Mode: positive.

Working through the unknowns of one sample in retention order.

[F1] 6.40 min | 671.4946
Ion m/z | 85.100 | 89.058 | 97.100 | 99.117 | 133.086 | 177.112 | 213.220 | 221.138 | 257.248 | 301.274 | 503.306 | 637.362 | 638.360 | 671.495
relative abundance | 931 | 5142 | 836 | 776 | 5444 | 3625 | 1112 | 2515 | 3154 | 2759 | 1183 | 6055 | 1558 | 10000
label | - | - | C7H13+ | C7H15+ | C6H13O3+ | C8H17O4+ | - | C10H21O5+ | C16H33O2+ | C18H37O3+ | C22H47O12+ | - | - | C34H71O12+ (precursor)
Interpretation: C34H71O12+; most likely C34H70O12 as [M+H]+. No structure assigned. This scan alone may not settle the call. Confidence 0.76.
Possible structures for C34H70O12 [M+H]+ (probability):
  0.31 CCCCCCCCCCCCOCCOCCOCCOCCOCCOCCOCCOCCOCCOCCOCCO
  0.07 CCCCCCCOCCOCCOCCOCCOCCOCCOCCOCCOCCOCCOCCOCCCCC
  0.62 not listed

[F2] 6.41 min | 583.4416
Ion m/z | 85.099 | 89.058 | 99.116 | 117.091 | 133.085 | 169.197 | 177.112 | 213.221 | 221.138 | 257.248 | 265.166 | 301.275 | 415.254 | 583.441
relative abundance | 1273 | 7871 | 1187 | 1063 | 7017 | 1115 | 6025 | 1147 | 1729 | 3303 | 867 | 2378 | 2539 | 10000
label | - | - | C7H15+ | C6H13O2+ | C6H13O3+ | - | C8H17O4+ | C14H29O+ | C10H21O5+ | C16H33O2+ | - | - | C18H39O10+ | C30H63O10+ (precursor)
Interpretation: Ion formula C30H63O10+; adduct and structure open. Likely class: Organooxygen compounds. Confidence 1.00.

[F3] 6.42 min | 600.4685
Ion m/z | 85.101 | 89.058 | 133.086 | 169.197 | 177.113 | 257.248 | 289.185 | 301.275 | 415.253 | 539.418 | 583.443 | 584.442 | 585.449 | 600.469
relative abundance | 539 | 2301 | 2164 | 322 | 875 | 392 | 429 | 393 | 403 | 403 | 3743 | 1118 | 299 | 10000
label | C6H13+ | - | C6H13O3+ | - | - | C16H33O2+ | - | C18H37O3+ | C18H39O10+ | - | C30H63O10+ | - | - | C30H66NO10+ (precursor)
Interpretation: Tentatively Polidocanol, CCCCCCCCCCCCOCCOCCOCCOCCOCCOCCOCCOCCOCCO or a related isomer (C30H62O10, [M+NH4]+). This scan alone may not settle the call. Confidence 0.54.
Possible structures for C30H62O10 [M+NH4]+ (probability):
  0.54 Polidocanol, CCCCCCCCCCCCOCCOCCOCCOCCOCCOCCOCCOCCOCCO
  0.46 not listed
